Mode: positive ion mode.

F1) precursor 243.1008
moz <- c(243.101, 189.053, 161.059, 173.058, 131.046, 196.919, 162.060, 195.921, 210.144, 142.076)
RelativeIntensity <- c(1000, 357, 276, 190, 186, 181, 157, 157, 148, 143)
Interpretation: Best ion formula, uncertain: C15H15O3+. RT 0.7 min.

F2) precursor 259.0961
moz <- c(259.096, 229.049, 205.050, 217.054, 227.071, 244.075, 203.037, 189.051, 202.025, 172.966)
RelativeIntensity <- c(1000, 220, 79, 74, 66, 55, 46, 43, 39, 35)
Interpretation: Composition C15H15O4+; not identified further. This scan alone may not settle the call. Confidence 0.97. RT 1.0 min.
Peak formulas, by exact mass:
- 259.096 = precursor
- 229.049 = C13H9O4+ (C2H6 lost)
- 227.071 = C14H11O3+ (CH4O lost)
- 205.050 = C11H9O4+ (C4H6 lost)

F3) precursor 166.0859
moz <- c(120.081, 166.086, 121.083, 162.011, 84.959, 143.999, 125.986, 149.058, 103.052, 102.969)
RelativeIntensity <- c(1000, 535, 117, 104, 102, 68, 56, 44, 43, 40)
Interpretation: Likely formula C9H11NO2 ([M+H]+, ion C9H12NO2+). This scan alone may not settle the call. Confidence 0.85. RT 0.8 min.
Peak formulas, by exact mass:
- 166.086 = precursor
- 120.081 = C8H10N+ (CH2O2 lost)
Candidates, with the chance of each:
- Cinnamic acid, O=C(O)C=Cc1ccccc1 as [M+NH4]+ 17%
- Phenylalanine, NC(Cc1ccccc1)C(=O)O as [M+H]+ 6%
- not listed 77%

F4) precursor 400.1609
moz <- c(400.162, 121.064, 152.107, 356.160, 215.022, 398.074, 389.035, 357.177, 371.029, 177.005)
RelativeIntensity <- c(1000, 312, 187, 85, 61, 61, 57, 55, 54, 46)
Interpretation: Likely formula C18H25NO9 ([M+H]+, ion C18H26NO9+). This scan alone may not settle the call. Confidence 0.92. RT 1.2 min.
Peak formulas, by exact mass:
- 400.162 = precursor
- 152.107 = C9H14NO+
- 121.064 = C8H9O+
Candidates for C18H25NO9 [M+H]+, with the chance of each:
- CNCCc1ccc(OC2OC(COC(=O)CC(=O)O)C(O)C(O)C2O)cc1 (in silico) 20%
- not listed 80%

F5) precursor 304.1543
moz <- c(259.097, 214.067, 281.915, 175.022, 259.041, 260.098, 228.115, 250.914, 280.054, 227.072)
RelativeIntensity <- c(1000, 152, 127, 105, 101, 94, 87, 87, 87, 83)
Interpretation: Best ion formula, uncertain: C17H22NO4+. Confidence 0.59. RT 0.9 min.
Peak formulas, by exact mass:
- 259.097 = C15H15O4+ (C2H7N lost)
- 227.072 = C14H11O3+ (C3H11NO lost)

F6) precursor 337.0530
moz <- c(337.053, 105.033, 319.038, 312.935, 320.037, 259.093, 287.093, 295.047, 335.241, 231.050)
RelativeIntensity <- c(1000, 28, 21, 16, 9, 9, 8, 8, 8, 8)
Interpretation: Composition C13H14NaO9+; not identified further. This ion alone may not settle the call. RT 1.2 min.

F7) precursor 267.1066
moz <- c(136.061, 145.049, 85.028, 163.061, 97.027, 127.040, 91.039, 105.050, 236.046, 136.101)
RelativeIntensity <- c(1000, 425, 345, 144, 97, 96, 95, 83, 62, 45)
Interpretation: Best ion formula, uncertain: C10H19O8+. Some main peaks are unassigned, so the spectrum may be mixed. RT 0.5 min.

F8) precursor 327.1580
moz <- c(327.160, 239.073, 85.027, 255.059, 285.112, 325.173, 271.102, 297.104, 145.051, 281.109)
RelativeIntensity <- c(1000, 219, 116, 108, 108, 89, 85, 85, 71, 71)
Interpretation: Precursor loses C3H6 to 285.112. Formula: undetermined. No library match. RT 1.2 min.

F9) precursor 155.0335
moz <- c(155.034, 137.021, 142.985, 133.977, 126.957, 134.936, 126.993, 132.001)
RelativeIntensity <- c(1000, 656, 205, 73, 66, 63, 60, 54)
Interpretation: Composition C7H7O4+; not identified further. This scan alone may not settle the call. RT 1.1 min.

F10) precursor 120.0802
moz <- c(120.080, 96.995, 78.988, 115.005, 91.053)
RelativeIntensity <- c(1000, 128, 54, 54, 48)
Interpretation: Best ion formula, uncertain: C8H10N+. This scan alone may not settle the call. RT 0.8 min.

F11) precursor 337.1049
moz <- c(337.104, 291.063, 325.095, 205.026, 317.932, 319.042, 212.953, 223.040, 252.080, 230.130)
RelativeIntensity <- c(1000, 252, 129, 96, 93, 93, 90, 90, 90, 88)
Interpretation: Best ion formula, uncertain: C18H18NaO5+. This ion alone may not settle the call. RT 0.6 min.

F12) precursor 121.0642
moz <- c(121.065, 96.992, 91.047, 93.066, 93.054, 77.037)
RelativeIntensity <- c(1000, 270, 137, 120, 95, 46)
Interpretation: Composition C8H9O+; not identified further. This scan alone may not settle the call. RT 0.5 min.

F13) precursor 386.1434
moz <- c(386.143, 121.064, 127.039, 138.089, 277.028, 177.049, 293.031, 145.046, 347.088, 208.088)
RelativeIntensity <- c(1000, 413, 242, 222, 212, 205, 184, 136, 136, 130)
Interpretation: Composition C17H24NO9+; not identified further. This scan alone may not settle the call. RT 1.2 min.

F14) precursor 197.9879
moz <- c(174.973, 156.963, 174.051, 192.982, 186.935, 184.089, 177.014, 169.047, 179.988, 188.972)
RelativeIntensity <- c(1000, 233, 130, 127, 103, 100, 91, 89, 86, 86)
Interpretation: Likely inorganic or metal-containing ion. This scan alone may not settle the call. Confidence 0.78. RT 0.7 min.

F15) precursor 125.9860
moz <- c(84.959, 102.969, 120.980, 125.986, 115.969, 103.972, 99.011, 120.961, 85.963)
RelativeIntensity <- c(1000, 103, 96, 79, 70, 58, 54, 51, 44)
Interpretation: Reads as calcium adduct ion (CaC3H4NO2+). Confidence 0.65. RT 1.1 min.

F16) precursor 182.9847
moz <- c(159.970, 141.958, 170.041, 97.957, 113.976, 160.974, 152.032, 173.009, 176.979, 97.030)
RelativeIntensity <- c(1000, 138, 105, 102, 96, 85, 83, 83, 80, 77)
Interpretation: Likely inorganic or metal-containing ion. This scan alone may not settle the call. Confidence 0.78. RT 1.3 min.

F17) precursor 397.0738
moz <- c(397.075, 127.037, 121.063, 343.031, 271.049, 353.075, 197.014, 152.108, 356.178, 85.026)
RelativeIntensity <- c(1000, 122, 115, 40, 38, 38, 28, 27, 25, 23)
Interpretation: Best ion formula, uncertain: C15H18NaO11+. This ion alone may not settle the call. RT 1.2 min.

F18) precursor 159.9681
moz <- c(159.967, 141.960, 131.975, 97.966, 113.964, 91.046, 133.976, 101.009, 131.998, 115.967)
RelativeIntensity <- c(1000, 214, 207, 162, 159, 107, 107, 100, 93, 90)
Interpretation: Likely inorganic or metal-containing ion. This scan alone may not settle the call. Confidence 0.75. RT 1.1 min.

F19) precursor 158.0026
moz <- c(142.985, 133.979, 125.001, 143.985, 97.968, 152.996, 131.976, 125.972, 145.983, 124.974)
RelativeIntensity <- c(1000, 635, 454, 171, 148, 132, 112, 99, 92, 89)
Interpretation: Likely inorganic or metal-containing ion. Confidence 0.80. RT 0.9 min.

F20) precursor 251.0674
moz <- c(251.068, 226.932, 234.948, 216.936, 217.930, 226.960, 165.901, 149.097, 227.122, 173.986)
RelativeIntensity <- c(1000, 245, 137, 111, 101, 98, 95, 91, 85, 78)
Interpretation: Composition C14H12NaO3+; not identified further. This ion alone may not settle the call. RT 0.9 min.

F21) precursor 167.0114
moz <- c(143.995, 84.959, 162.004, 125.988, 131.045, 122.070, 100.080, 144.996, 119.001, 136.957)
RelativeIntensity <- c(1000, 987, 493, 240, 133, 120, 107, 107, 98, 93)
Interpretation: Likely inorganic or metal-containing ion. Confidence 0.80. RT 1.0 min.

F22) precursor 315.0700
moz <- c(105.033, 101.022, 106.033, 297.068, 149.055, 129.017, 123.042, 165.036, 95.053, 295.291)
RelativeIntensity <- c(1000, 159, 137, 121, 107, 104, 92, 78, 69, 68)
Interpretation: Best ion formula, uncertain: C14H11N4O5+. This scan alone may not settle the call. Confidence 0.66. RT 1.3 min.
Peak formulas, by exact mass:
- 129.017 = C5H5O4+
- 105.033 = C7H5O+

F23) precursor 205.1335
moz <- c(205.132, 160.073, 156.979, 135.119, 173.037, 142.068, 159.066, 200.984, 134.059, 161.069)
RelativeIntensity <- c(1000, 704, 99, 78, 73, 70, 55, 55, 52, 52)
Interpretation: Likely formula C12H16N2O ([M+H]+, ion C12H17N2O+). RT 1.1 min.

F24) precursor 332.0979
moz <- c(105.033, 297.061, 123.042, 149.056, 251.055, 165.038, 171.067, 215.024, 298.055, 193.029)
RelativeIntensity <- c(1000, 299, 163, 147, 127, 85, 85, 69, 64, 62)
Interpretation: Likely formula C13H14O9 ([M+NH4]+, ion C13H18NO9+). This scan alone may not settle the call. Confidence 0.93. RT 1.2 min.
Peak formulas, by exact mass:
- 298.055 = C12H12NO8+ (CH6O lost)
- 297.061 = C13H13O8+ (H2O + NH3 lost)
- 251.055 = C12H11O6+ (CH7NO3 lost)
- 165.038 = C5H9O6+
- 105.033 = C7H5O+
Candidates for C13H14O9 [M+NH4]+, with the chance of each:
- 2-benzoyloxy-3,4,5-trihydroxyhexanedioic acid, O=C(OC(C(=O)O)C(O)C(O)C(O)C(=O)O)c1ccccc1 45%
- O=C(OC(C(O)C(=O)O)C(O)C(O)C(=O)O)c1ccccc1 (in silico) 4%
- not listed 51%

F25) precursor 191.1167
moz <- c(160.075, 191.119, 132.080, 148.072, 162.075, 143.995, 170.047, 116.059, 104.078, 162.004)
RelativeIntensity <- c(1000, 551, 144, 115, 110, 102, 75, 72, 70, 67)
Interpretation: Likely formula C11H14N2O ([M+H]+, ion C11H15N2O+). This scan alone may not settle the call. Confidence 0.90. RT 0.9 min.
Peak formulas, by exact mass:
- 191.119 = precursor
- 160.075 = C10H10NO+ (CH5N lost)
- 132.080 = C9H10N+ (C2H5NO lost)
Candidates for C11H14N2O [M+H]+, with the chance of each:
- N-Methylserotonin, CNCCc1c[nH]c2ccc(O)cc12 20%
- Norpsilocin, CNCCc1c[nH]c2cccc(O)c12 6%
- alline, CN1CCC2(O)c3ccccc3NC12 4%
- not listed 70%

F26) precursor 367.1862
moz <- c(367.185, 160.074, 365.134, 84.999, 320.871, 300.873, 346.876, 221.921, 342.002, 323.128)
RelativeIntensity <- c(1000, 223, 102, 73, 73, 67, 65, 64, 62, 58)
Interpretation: Composition C18H27N2O6+; not identified further. This scan alone may not settle the call. RT 0.7 min.

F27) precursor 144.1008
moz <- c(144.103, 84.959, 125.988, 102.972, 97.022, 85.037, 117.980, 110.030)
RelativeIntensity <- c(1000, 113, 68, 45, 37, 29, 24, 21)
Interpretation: Best ion formula, uncertain: C7H14NO2+. This scan alone may not settle the call. RT 0.5 min.

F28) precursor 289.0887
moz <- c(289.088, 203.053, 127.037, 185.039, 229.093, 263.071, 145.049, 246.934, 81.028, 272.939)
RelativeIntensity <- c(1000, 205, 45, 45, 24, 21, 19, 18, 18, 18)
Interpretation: Likely formula C10H18O8 ([M+Na]+, ion C10H18NaO8+). This scan alone may not settle the call. Confidence 0.92. RT 0.5 min.
Peak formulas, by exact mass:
- 289.088 = precursor
- 229.093 = C7H17O8+ (C3HNa lost)
- 145.049 = C6H9O4+
- 127.037 = C4H8NaO3+
Candidates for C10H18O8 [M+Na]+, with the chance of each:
- CC(C)(OC1OC(CO)C(O)C(O)C1O)C(=O)O 45%
- not listed 55%

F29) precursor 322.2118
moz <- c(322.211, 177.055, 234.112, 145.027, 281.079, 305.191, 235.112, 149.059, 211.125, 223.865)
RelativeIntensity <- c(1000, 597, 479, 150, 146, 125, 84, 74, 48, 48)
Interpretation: Likely formula C17H27N3O3 ([M+H]+, ion C17H28N3O3+). Confidence 0.81. RT 1.3 min.
Peak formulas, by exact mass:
- 322.211 = precursor
- 234.112 = C13H16NO3+ (C4H12N2 lost)
- 177.055 = C10H9O3+
- 149.059 = C9H9O2+
- 145.027 = C9H5O2+
Candidates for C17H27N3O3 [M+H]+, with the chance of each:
- COc1cc(C=CC(=O)NCCCCNCCCN)ccc1O 12%
- COc1cc(C=CC(=O)NCCCNCCCCN)ccc1O (in silico) 10%
- not listed 78%

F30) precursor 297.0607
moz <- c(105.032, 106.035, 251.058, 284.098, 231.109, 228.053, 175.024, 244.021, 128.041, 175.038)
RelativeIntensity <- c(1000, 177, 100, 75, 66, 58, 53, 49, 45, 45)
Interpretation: Best ion formula, uncertain: C13H13O8+. This scan alone may not settle the call. Confidence 0.77. RT 1.2 min.
Peak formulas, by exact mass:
- 175.038 = C10H7O3+
- 175.024 = C6H7O6+
- 105.032 = C7H5O+

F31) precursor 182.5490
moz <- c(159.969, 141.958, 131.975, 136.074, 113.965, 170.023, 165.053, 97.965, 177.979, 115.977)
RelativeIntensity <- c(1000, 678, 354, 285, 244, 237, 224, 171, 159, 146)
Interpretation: Likely inorganic or metal-containing ion. Confidence 0.80. RT 0.5 min.

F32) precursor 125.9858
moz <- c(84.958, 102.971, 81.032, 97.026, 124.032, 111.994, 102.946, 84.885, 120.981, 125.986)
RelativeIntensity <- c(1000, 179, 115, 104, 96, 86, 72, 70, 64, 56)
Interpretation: Reads as calcium adduct ion (CaC3H4NO2+). Confidence 0.65. RT 0.6 min.

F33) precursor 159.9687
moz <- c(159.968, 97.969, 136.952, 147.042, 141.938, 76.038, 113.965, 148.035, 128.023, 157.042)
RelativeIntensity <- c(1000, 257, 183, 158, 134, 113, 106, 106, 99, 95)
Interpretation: Formula: undetermined. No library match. RT 0.5 min.

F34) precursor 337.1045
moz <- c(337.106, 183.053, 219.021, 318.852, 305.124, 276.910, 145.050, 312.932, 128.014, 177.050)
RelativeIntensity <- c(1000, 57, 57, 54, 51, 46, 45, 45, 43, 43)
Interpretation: Best ion formula, uncertain: C18H18NaO5+. This scan alone may not settle the call. RT 1.1 min.

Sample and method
Sample origin: Citrus sinensis
MS platform: maXis 4G
Preparation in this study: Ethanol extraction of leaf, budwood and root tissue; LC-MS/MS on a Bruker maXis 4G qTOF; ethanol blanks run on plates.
Run details: setting: orchard grove; material: Budwood; genotype: rootstock Swingle; disease rating: 3; extract: ethanol; health: Sick; strain: Hamlin scion
Title: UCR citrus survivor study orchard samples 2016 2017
